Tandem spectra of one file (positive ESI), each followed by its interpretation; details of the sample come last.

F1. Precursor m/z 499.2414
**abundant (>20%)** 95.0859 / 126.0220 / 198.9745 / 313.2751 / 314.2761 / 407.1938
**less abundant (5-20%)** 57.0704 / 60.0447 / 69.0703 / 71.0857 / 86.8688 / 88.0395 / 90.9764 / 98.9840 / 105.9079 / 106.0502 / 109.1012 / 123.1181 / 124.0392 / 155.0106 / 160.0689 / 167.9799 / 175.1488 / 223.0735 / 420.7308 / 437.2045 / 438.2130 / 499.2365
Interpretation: Low-mass fragments fit 109.1012 C8H13+, 106.0502 C3H8NO3+, 95.0859 C7H11+, 88.0395 C3H6NO2+, 71.0857 C5H11+, 69.0703 C5H9+, 60.0447 C2H6NO+, 57.0704 C4H9+. Observed at 6.2 min.

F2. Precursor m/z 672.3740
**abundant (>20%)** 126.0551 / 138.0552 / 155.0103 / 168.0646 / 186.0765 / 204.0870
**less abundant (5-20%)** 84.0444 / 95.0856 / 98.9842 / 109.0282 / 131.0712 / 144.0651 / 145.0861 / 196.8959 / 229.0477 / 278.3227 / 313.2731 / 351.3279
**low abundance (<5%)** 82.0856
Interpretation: Low-mass fragments fit 145.0861 C7H13O3+, 144.0651 C6H10NO3+, 138.0552 C7H8NO2+, 126.0551 C6H8NO2+, 95.0856 C7H11+, 84.0444 C4H6NO+. Observed at 6.2 min.

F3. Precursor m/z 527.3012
**abundant (>20%)** 145.0862 [C7H13O3+] / 285.2420 [C17H33O3+]
**less abundant (5-20%)** 57.0705 [C4H9+] / 71.0493 [C4H7O+] / 71.0857 [C5H11+] / 85.1013 [C6H13+] / 146.0894 / 491.2787 [C24H44O8P+ (2 H2O lost)]
**low abundance (<5%)** 57.0340 [C3H5O+] / 83.0517 / 84.8738 / 90.0329 / 109.1016 / 111.1169 / 116.9176 / 155.0108 [C3H8O5P+] / 207.8745 / 236.8534 / 286.2452 / 380.6567 / 434.0189
Interpretation: Ion C24H48O10P+, likely [M+H]+ of C24H47O10P; structure open. Estimated probability 0.98. Observed at 6.5 min.

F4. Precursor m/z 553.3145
**abundant (>20%)** 145.0861 [C7H13O3+] / 311.2574 [C19H35O3+]
**less abundant (5-20%)** 71.0495 [C4H7O+] / 95.0854 [C7H11+] / 312.2605
**low abundance (<5%)** 64.9776 / 75.9534 / 83.0856 / 93.0702 / 109.1009 [C8H13+] / 117.0548 [C5H9O3+] / 200.0026 / 500.1706 / 517.2902
Interpretation: Best ion formula, uncertain: C26H50O10P+. Observed at 6.7 min.

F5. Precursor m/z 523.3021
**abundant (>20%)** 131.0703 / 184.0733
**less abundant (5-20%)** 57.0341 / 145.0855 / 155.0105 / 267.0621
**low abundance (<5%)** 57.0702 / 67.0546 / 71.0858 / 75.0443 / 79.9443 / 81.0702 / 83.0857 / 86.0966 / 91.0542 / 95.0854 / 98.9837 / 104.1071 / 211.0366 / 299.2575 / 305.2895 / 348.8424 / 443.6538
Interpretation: Low-mass fragments fit 131.0703 C6H11O3+, 57.0341 C3H5O+. Observed at 6.8 min.

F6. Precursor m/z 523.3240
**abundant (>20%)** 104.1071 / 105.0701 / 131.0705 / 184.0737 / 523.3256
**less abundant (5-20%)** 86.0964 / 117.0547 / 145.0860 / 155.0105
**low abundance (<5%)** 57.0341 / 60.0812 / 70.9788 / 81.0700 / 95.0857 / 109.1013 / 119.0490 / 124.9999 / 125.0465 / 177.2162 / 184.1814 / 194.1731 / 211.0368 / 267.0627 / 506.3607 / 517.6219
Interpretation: Low-mass fragments fit 131.0705 C6H11O3+, 117.0547 C5H9O3+, 105.0701 C8H9+, 104.1071 C5H14NO+, 86.0964 C5H12N+. Observed at 6.8 min.

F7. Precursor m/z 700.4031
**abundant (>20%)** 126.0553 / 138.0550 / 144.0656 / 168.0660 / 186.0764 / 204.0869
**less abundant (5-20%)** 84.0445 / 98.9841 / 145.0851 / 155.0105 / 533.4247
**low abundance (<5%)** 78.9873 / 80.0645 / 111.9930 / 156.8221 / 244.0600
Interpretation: Formula candidates: C37H59NNaO10+, score 0.31. Low-mass fragments fit 168.0660 C8H10NO3+, 144.0656 C6H10NO3+, 138.0550 C7H8NO2+, 126.0553 C6H8NO2+, 84.0445 C4H6NO+. Observed at 6.9 min.

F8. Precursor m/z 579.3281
**abundant (>20%)** 145.0860 [C7H13O3+] / 337.2738 [C21H37O3+]
**less abundant (5-20%)** 67.0547 [C5H7+] / 69.0702 [C5H9+] / 71.0494 [C4H7O+] / 81.0701 [C6H9+] / 95.0856 [C7H11+] / 543.3105 [C28H48O8P+ (2 H2O lost)]
**low abundance (<5%)** 57.0340 / 89.0598 / 93.0699 / 97.1011 / 109.1013 / 121.1016 / 155.0110 / 338.2775 / 570.1045
Interpretation: Best ion formula, uncertain: C28H52O10P+. Observed at 7.0 min.

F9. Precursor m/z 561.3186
**abundant (>20%)** 71.0495 [C4H7O+] / 145.0863 [C7H13O3+] / 337.2719
**less abundant (5-20%)** 55.9715 / 67.0547 [C5H7+] / 81.0701 [C6H9+] / 89.0599 [C4H9O2+] / 90.9769 / 95.0856 [C7H11+] / 103.0392 [C4H7O3+] / 121.1017 [C9H13+] / 155.0104 [C3H8O5P+] / 167.1495 / 543.3084 [C28H48O8P+ (H2O lost)]
**low abundance (<5%)** 63.0692 / 87.8772
Interpretation: Best ion formula, uncertain: C28H50O9P+. Observed at 7.0 min.

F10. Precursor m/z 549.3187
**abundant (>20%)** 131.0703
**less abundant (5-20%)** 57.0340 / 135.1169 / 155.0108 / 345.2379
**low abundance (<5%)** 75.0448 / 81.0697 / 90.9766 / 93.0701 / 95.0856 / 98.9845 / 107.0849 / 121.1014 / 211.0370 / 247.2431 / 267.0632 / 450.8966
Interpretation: Formula candidates: C32H46NaO6+, score 0.16. Low-mass fragments fit 135.1169 C10H15+, 131.0703 C6H11O3+, 57.0340 C3H5O+. Observed at 7.0 min.

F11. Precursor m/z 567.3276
**abundant (>20%)** 131.0703 [C6H11O3+] / 339.2893 [C21H39O3+]
**less abundant (5-20%)** 57.0340 [C3H5O+] / 69.0702 [C5H9+] / 81.0701 [C6H9+] / 90.9767 / 95.0856 [C7H11+] / 155.0104 [C3H8O5P+] / 226.9520 / 340.2933 / 531.3075 [C27H48O8P+ (2 H2O lost)]
**low abundance (<5%)** 55.0547 / 67.0547 / 83.0855 [C6H11+] / 93.0699 / 97.1014 / 107.0858 / 109.1016 / 121.1017 [C9H13+] / 141.9278 / 158.9638 / 193.0269 / 211.0383 / 420.1073 / 469.4341 / 535.8317 / 552.4257
Interpretation: Best ion formula, uncertain: C27H52O10P+. Observed at 7.2 min.

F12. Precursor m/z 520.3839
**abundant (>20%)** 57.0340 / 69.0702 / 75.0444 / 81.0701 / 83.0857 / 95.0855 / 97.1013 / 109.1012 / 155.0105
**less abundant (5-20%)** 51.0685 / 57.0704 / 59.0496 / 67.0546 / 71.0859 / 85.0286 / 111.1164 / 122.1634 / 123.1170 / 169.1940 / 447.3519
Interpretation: Formula candidates: C27H54NO8+, score 0.70. Assuming C27H54NO8+: assigned ions: 123.1170 C9H15+, 111.1164 C8H15+, 109.1012 C8H13+, 97.1013 C7H13+, 95.0855 C7H11+, 85.0286 C4H5O2+, 83.0857 C6H11+, 81.0701 C6H9+, 75.0444 C3H7O2+, 71.0859 C5H11+, 69.0702 C5H9+, 67.0546 C5H7+, 59.0496 C3H7O+, 57.0704 C4H9+, 57.0340 C3H5O+. Observed at 7.2 min.

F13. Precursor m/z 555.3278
**abundant (>20%)** 145.0860 [C7H13O3+] / 313.2729 [C19H37O3+]
**less abundant (5-20%)** 57.0704 [C4H9+] / 71.0494 [C4H7O+] / 71.0856 [C5H11+] / 117.0547 [C5H9O3+] / 519.3098 [C26H48O8P+ (2 H2O lost)]
**low abundance (<5%)** 57.0340 [C3H5O+] / 81.0701 / 82.1181 / 83.0858 / 85.1013 / 95.0856 / 109.8903 / 155.0099 [C3H8O5P+] / 314.2762
Interpretation: Ion C26H52O10P+, likely [M+H]+ of C26H51O10P; structure open. Estimated probability 0.98. Observed at 7.3 min.

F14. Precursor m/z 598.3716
**abundant (>20%)** 145.0860 [C7H13O3+] / 339.2898 [C21H39O3+]
**less abundant (5-20%)** 71.0494 [C4H7O+] / 95.0856 [C7H11+] / 545.3227 [C28H50O8P+ (2 H2O + NH3 lost)]
**low abundance (<5%)** 57.0340 / 69.0703 / 81.0699 / 83.0857 / 89.0597 / 97.1012 / 109.1009 / 155.0108 / 207.0428 / 340.2928
Interpretation: Best ion formula, uncertain: C28H57NO10P+. Observed at 7.5 min.

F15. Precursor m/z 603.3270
**abundant (>20%)** 120.9662 / 145.0860 [C7H13O3+] / 247.0341 [C7H13NaO6P+] / 265.0446 [C7H15NaO7P+] / 339.2899 [C21H39O3+] / 459.2493 / 603.3264 [precursor]
**less abundant (5-20%)** 69.0703 [C5H9+] / 71.0494 [C4H7O+] / 81.0699 [C6H9+] / 83.0855 [C6H11+] / 95.0855 [C7H11+] / 176.9928 [C3H7NaO5P+] / 195.0032 [C3H9NaO6P+] / 441.2379 [C21H39NaO6P+ (C7H14O4 lost)]
**low abundance (<5%)** 55.0549 / 57.0704 / 64.9374 / 67.0547 / 90.9764 / 93.0696 / 97.1012 / 109.1011 / 367.2144 / 379.2820
Interpretation: Best ion formula, uncertain: C28H53NaO10P+. Observed at 7.5 min.

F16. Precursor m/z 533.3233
**abundant (>20%)** 105.0699 [C8H9+] / 131.0703 [C6H11O3+] / 155.0102 [C3H8O5P+] / 267.0636 [C9H16O7P+]
**less abundant (5-20%)** 57.0341 [C3H5O+] / 81.0702 [C6H9+] / 95.0856 [C7H11+] / 109.1014 [C8H13+] / 119.0491 [C8H7O+] / 121.0650 [C8H9O+] / 137.0000 [C3H6O4P+] / 193.0255 [C6H10O5P+] / 211.0360 [C6H12O6P+] / 249.1122 [C14H17O4+]
**low abundance (<5%)** 57.0456 / 69.0703 / 83.0492 / 98.9843 / 106.0738 / 107.0855 / 114.0917 / 123.1168 / 165.1473 / 304.2631 / 369.1711
Interpretation: Best ion formula, uncertain: C27H50O8P+. Another ion of the same compound would help confirm this. Estimated probability 0.81. Observed at 7.5 min.

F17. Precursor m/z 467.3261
**abundant (>20%)** 159.0923 [C10H11N2+] / 188.0708 [C11H10NO2+] / 205.0977 [C11H13N2O2+]
**less abundant (5-20%)** 146.0597 [C9H8NO+] / 151.0754 [C9H11O2+]
**low abundance (<5%)** 56.0863 / 108.1019 / 168.8318 / 220.9177 / 262.9226 / 454.4942
Interpretation: Tentatively the lipid FA 18:2 amide of tryptophan (C29H42N2O3, [M+H]+). Estimated probability 0.68. Observed at 7.6 min.

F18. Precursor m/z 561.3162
**abundant (>20%)** 145.0861 [C7H13O3+] / 176.9925 [C3H7NaO5P+] / 247.0338 [C7H13NaO6P+] / 321.0707 [C10H19NaO8P+] / 417.2390 / 561.3154 [precursor]
**less abundant (5-20%)** 71.0495 [C4H7O+] / 93.0003 / 207.1598 [C10H23O4+] / 222.9167 / 263.3295 / 265.0451 [C7H15NaO7P+] / 399.2265 [C19H37NaO5P+ (C7H14O4 lost)] / 418.2392 / 520.0879 / 547.7374
**low abundance (<5%)** 57.0341 [C3H5O+] / 62.0745 / 64.9033 / 65.9420 / 90.9771
Interpretation: Best ion formula, uncertain: C26H51NaO9P+. Observed at 7.6 min.

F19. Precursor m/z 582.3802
**abundant (>20%)** 145.0860 [C7H13O3+]
**less abundant (5-20%)** 71.0495 [C4H7O+] / 146.0892 / 155.0105 [C3H8O5P+] / 269.0151 / 281.0777 [C10H18O7P+] / 339.2911 [C21H39O3+]
**low abundance (<5%)** 81.0701 / 89.0596 [C4H9O2+] / 95.0857 / 421.2086
Interpretation: Best ion formula, uncertain: C28H57NO9P+. Estimated probability 0.66. Observed at 7.8 min.
